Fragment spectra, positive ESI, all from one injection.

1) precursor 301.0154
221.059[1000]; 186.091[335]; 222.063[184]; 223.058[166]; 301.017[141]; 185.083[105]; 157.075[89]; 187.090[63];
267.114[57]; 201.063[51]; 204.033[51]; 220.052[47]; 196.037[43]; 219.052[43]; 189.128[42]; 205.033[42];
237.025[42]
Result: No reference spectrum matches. Formula: undetermined. Losses from the precursor: SO3 to 221.059. Retention 37 s.

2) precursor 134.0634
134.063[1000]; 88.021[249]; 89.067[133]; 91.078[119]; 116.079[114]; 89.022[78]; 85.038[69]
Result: Ion formula probably C5H12NOS+. Retention 44 s.

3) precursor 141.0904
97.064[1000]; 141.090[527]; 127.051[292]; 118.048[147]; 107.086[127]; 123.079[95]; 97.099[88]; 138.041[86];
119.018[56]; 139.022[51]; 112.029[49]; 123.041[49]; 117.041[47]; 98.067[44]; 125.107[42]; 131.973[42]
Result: The ion is C8H13O2+. This scan alone may not settle the call. Retention 57 s.
Fragment ions: m/z 141.090 C8H13O2+ (precursor) | m/z 97.064 C6H9O+ (loss of C2H4O)

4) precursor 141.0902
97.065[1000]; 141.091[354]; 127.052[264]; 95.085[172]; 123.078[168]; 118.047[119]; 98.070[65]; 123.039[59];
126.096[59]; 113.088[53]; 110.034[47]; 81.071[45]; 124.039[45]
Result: Ion formula probably C8H13O2+. This scan alone may not settle the call. Retention 59 s.
Fragment ions: m/z 141.091 C8H13O2+ (precursor) | m/z 97.065 C6H9O+ (loss of C2H4O) | m/z 95.085 C7H11+ (loss of CH2O2)

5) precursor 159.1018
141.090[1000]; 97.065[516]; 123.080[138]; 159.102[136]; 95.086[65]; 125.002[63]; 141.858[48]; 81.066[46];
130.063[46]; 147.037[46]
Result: The ion is C8H15O3+. This scan alone may not settle the call. Retention 54 s.
Fragment ions: m/z 159.102 C8H15O3+ (precursor) | m/z 141.090 C8H13O2+ (loss of H2O) | m/z 123.080 C8H11O+ (loss of 2 H2O) | m/z 97.065 C6H9O+ (loss of C2H6O2) | m/z 95.086 C7H11+ (loss of CH2O2 + H2O)

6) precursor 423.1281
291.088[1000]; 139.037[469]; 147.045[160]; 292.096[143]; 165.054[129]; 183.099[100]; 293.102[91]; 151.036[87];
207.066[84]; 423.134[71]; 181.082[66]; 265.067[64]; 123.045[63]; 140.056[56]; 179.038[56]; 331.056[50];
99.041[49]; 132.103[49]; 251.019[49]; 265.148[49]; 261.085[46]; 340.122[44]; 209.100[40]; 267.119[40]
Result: The ion is C20H23O10+. Retention 55 s.

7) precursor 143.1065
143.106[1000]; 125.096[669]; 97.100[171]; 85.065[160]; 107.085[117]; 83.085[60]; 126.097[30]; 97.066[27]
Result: C8H15O2+; most likely C8H14O2 as [M+H]+. No structure assigned. Retention 48 s.
Fragment ions: m/z 143.106 C8H15O2+ (precursor) | m/z 125.096 C8H13O+ (loss of H2O) | m/z 107.085 C8H11+ (loss of 2 H2O) | m/z 97.100 C7H13+ (loss of CH2O2) | m/z 85.065 C5H9O+ (loss of C3H6O) | m/z 83.085 C6H11+ (loss of C2H4O2)

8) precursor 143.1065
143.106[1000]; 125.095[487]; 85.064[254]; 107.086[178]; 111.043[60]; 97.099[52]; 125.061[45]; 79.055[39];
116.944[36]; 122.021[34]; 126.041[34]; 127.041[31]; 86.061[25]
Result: C8H15O2+; most likely C8H14O2 as [M+H]+. No structure assigned. Retention 46 s.
Fragment ions: m/z 143.106 C8H15O2+ (precursor) | m/z 125.095 C8H13O+ (loss of H2O) | m/z 107.086 C8H11+ (loss of 2 H2O) | m/z 85.064 C5H9O+ (loss of C3H6O) | m/z 79.055 C6H7+ (loss of C2H8O2)

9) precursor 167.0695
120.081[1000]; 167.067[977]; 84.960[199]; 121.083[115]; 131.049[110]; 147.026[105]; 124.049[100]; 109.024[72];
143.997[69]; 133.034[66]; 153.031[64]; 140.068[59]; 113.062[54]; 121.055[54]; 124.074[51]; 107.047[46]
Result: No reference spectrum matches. Formula: undetermined. Losses from the precursor: 2 H2O to 131.049. Retention 32 s.

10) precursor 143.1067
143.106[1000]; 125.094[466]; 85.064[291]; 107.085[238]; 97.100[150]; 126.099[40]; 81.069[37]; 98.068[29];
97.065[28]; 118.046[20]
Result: The ion is C8H15O2+. This scan alone may not settle the call. Retention 55 s.

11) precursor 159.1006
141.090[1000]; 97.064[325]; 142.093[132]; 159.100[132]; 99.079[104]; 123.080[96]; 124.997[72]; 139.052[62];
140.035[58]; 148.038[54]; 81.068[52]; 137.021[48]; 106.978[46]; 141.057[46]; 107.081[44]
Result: Ion formula probably C8H15O3+. This scan alone may not settle the call. Retention 56 s.
Fragment ions: m/z 159.100 C8H15O3+ (precursor) | m/z 141.090 C8H13O2+ (loss of H2O) | m/z 123.080 C8H11O+ (loss of 2 H2O) | m/z 97.064 C6H9O+ (loss of C2H6O2)

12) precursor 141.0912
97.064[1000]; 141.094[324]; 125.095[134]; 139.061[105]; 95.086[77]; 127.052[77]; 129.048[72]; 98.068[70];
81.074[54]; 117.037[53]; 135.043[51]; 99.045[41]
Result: The ion is C8H13O2+. This scan alone may not settle the call. Retention 59 s.
Fragment ions: m/z 97.064 C6H9O+ (loss of C2H4O)

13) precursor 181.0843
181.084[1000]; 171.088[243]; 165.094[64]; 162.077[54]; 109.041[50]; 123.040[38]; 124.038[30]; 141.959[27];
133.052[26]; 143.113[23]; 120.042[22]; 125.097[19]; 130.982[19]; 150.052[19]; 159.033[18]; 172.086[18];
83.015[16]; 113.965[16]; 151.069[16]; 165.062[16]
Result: Ion formula probably C8H14NaO3+. This scan alone may not settle the call. Retention 56 s.

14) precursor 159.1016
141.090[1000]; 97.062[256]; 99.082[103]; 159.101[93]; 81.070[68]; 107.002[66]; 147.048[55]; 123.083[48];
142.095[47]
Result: C8H15O3+; most likely C8H14O3 as [M+H]+. No structure assigned. This scan alone may not settle the call. Retention 58 s.
Fragment ions: m/z 159.101 C8H15O3+ (precursor) | m/z 141.090 C8H13O2+ (loss of H2O) | m/z 81.070 C6H9+ (loss of C2H6O3)

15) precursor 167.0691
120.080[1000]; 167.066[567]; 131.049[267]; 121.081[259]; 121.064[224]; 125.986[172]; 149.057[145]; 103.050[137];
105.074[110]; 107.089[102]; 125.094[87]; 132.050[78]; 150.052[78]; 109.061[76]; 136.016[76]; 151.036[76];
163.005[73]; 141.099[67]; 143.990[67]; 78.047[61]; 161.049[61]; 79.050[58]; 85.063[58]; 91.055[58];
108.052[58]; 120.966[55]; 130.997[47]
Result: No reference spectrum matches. Formula: undetermined. Losses from the precursor: H2O to 149.057, 2 H2O to 131.049, CH2O2 to 121.064. Small ions: 91.055 C7H7+. Retention 32 s.
